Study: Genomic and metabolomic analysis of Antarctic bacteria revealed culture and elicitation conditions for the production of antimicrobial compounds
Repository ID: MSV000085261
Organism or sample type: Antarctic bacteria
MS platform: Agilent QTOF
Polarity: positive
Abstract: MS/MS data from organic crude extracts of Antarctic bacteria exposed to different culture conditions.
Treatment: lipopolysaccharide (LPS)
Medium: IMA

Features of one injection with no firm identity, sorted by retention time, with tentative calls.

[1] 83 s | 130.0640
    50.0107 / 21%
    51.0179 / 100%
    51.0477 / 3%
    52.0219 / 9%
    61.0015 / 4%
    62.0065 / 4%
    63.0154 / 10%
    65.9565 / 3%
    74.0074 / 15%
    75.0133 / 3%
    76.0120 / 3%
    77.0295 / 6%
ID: Ion formula probably C9H8N+. Much of the strong signal is not assigned to this ion.

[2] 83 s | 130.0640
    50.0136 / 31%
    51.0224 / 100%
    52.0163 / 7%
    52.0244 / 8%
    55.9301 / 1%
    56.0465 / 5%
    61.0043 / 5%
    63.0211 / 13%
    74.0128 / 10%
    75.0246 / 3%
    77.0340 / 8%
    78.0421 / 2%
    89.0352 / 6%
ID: Composition C9H8N+; not identified further. A better scan would help confirm this.
Assigned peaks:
51.0224 = C4H3+ (C5H5N lost)
63.0211 = C5H3+ (C4H5N lost)

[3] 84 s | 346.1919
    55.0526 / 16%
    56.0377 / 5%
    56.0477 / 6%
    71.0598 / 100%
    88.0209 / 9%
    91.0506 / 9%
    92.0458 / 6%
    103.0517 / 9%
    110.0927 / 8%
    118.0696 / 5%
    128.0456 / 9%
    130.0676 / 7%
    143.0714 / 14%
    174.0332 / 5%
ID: Small ions: 71.0598 C3H7N2+, 56.0477 C3H6N+, 55.0526 C4H7+.

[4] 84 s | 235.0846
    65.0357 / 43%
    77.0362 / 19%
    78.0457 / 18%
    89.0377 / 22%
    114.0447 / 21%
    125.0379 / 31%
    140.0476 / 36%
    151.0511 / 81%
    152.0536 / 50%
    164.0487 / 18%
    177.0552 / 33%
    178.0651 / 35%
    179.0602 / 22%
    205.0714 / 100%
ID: Likely formula C15H10N2O ([M+H]+, ion C15H11N2O+).

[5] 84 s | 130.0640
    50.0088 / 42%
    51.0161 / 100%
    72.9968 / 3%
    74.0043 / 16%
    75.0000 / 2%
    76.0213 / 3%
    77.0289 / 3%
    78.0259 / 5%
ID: Ion formula probably C9H8N+. Much of the strong signal is not assigned to this ion.

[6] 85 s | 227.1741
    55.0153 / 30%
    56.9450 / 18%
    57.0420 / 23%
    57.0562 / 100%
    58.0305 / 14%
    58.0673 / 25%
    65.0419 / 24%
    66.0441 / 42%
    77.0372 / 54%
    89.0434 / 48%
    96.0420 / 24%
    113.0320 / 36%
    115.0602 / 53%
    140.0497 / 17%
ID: Ion formula probably C12H23N2O2+. A better scan would help confirm this. Much of the strong signal is not assigned to this ion.

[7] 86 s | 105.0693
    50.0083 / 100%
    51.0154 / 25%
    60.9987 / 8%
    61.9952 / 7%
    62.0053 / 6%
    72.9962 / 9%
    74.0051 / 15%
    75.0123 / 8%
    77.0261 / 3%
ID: Composition C8H9+; not identified further. Much of the strong signal is not assigned to this ion.

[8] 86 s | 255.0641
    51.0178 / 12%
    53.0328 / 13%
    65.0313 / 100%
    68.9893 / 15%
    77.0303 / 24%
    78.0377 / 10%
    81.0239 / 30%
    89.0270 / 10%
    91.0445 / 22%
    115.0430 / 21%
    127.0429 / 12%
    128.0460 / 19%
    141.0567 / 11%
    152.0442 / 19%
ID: Composition C15H11O4+; not identified further. A better scan would help confirm this. Much of the strong signal is not assigned to this ion.

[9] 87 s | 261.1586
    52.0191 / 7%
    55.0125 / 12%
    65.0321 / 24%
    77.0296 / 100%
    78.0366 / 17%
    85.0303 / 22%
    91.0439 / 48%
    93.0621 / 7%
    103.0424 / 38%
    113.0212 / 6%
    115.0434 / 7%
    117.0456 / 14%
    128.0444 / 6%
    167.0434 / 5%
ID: Ion formula probably C15H21N2O2+. A better scan would help confirm this. Much of the strong signal is not assigned to this ion.

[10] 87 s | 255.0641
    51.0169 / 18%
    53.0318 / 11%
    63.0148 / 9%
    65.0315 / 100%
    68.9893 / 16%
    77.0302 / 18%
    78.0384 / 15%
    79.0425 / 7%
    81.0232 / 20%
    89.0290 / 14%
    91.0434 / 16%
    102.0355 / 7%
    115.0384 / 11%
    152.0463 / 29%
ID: Composition C15H11O4+; not identified further. A better scan would help confirm this. Much of the strong signal is not assigned to this ion.

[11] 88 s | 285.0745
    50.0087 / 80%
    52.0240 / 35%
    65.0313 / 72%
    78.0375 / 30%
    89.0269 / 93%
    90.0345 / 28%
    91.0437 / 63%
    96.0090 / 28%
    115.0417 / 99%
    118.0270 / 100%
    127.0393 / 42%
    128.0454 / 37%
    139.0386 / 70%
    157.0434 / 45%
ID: Composition C16H13O5+; not identified further. A better scan would help confirm this. Much of the strong signal is not assigned to this ion.

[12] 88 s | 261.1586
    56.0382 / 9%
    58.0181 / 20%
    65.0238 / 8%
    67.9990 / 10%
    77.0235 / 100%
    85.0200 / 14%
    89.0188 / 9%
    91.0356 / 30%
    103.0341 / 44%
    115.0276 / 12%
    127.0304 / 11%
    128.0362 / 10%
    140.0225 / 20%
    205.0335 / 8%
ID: Ion formula probably C15H21N2O2+. A better scan would help confirm this. Much of the strong signal is not assigned to this ion.

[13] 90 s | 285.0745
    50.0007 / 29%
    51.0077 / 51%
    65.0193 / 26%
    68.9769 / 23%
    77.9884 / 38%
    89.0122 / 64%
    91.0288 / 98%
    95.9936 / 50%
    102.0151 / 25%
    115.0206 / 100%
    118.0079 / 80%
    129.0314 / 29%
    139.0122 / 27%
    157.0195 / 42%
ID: Composition C16H13O5+; not identified further. A better scan would help confirm this. Much of the strong signal is not assigned to this ion.

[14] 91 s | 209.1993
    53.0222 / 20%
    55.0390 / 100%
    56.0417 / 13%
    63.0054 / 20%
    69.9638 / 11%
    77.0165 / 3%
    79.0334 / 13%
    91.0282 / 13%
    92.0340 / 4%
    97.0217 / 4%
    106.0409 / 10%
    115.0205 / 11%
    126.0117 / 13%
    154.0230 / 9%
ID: Ion formula probably C13H25N2+. A better scan would help confirm this. Much of the strong signal is not assigned to this ion.

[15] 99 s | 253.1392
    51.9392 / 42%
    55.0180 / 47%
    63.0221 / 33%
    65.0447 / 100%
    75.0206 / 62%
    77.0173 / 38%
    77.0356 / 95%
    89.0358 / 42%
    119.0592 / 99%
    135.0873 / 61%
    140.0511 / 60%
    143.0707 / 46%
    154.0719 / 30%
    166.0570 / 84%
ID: Small ions: 55.0180 C3H3O+.

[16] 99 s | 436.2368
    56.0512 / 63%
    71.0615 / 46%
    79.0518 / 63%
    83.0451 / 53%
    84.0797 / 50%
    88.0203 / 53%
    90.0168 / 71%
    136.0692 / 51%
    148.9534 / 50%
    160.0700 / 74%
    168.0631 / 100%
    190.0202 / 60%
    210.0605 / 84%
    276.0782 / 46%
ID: Small ions: 84.0797 C5H10N+, 71.0615 C3H7N2+.

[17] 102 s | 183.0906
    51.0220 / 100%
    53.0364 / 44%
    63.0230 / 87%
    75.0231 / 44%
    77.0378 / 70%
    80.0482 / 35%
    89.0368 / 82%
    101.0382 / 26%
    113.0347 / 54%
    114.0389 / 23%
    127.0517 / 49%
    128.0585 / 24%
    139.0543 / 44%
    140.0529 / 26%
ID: Likely formula C12H10N2 ([M+H]+, ion C12H11N2+). A better scan would help confirm this.
Ranked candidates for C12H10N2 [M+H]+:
5,10-dihydrophenazine, c1ccc2c(c1)Nc1ccccc1N2, p=0.20
none of these, p=0.80
Assigned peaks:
51.0220 = C4H3+ (C8H8N2 lost)
63.0230 = C5H3+ (C7H8N2 lost)
77.0378 = C6H5+ (C6H6N2 lost)
80.0482 = C5H6N+ (C7H5N lost)
89.0368 = C7H5+ (C5H6N2 lost)
101.0382 = C8H5+ (C4H6N2 lost)
139.0543 = C11H7+ (CH4N2 lost)

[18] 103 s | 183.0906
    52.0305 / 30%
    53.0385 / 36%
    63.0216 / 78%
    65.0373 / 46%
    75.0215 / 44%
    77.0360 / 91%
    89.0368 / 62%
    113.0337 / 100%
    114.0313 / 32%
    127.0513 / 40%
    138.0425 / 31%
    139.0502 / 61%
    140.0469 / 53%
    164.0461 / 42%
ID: Composition C12H11N2+; not identified further. A better scan would help confirm this. Much of the strong signal is not assigned to this ion.

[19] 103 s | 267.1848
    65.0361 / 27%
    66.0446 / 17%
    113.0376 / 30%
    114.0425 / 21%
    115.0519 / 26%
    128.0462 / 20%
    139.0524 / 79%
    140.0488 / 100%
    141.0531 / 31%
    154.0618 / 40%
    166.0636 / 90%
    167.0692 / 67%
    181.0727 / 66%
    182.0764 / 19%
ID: Probably not a sample metabolite as such: calcium adduct ion, CaC14H29NO+.

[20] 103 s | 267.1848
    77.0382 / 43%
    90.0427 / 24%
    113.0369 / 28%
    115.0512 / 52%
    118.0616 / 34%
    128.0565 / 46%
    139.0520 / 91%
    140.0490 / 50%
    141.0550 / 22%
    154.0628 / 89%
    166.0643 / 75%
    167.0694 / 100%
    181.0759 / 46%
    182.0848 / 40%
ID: Probably not a sample metabolite as such: calcium adduct ion, CaC14H29NO+.

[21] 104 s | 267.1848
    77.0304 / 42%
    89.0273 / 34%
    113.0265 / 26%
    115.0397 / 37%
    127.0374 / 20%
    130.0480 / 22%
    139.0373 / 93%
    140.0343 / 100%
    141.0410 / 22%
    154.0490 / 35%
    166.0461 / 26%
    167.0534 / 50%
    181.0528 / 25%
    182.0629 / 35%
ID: Ion formula probably C18H23N2+. A better scan would help confirm this. Much of the strong signal is not assigned to this ion.

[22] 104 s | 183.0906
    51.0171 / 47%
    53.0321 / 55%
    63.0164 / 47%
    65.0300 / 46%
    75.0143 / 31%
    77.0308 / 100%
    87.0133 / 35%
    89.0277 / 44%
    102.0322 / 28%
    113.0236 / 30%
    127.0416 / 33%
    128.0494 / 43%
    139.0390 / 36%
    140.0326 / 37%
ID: Composition C12H11N2+; not identified further. A better scan would help confirm this. Much of the strong signal is not assigned to this ion.

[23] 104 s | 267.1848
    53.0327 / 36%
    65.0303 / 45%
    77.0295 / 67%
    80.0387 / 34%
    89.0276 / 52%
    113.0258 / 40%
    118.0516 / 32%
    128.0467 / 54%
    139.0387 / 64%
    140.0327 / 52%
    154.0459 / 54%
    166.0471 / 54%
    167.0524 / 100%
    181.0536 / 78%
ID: Ion formula probably C18H23N2+. A better scan would help confirm this. Much of the strong signal is not assigned to this ion.

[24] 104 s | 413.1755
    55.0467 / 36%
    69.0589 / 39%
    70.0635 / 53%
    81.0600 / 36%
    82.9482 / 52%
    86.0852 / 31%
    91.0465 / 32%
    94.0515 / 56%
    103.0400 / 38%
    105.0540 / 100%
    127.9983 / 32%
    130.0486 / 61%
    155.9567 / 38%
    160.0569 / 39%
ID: Small ions: 105.0540 C4H9O3+, 70.0635 C4H8N+.

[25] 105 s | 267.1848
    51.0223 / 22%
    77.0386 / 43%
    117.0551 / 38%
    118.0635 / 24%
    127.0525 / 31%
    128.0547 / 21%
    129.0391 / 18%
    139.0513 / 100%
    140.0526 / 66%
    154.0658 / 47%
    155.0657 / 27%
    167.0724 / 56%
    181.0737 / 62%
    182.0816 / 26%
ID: Probably not a sample metabolite as such: calcium adduct ion, CaC14H29NO+.

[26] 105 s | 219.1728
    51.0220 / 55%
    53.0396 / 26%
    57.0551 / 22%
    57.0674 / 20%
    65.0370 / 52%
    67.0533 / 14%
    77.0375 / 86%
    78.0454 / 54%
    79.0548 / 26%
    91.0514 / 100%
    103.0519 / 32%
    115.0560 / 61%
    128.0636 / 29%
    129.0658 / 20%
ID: Composition C15H23O+; not identified further.
Assigned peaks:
51.0220 = C4H3+ (C11H20O lost)
53.0396 = C4H5+ (C11H18O lost)
65.0370 = C5H5+ (C10H18O lost)
67.0533 = C5H7+ (C10H16O lost)
77.0375 = C6H5+ (C9H18O lost)
79.0548 = C6H7+ (C9H16O lost)

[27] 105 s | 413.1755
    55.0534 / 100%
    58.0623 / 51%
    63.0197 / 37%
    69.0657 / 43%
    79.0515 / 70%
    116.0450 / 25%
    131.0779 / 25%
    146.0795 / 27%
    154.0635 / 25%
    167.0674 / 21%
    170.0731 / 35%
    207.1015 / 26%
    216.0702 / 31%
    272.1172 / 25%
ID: Small ions: 146.0795 C6H12NO3+, 55.0534 C4H7+.

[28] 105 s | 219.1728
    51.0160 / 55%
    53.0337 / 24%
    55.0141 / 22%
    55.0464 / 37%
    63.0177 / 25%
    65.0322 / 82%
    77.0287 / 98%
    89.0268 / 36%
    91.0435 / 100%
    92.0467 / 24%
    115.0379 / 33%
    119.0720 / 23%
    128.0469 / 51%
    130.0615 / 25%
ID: Composition C15H23O+; not identified further. A better scan would help confirm this. Much of the strong signal is not assigned to this ion.

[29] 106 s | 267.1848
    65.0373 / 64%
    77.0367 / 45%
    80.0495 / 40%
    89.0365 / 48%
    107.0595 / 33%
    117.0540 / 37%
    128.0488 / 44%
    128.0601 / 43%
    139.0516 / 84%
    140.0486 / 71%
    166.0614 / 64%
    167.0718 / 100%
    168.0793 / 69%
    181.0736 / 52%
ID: Composition C18H23N2+; not identified further. A better scan would help confirm this.
Assigned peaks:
65.0373 = C5H5+
80.0495 = C5H6N+ (C13H17N lost)
107.0595 = C6H7N2+ (C12H16 lost)
128.0488 = C9H6N+ (C9H17N lost)
140.0486 = C10H6N+ (C8H17N lost)
168.0793 = C12H10N+ (C6H13N lost)
181.0736 = C12H9N2+ (C6H14 lost)
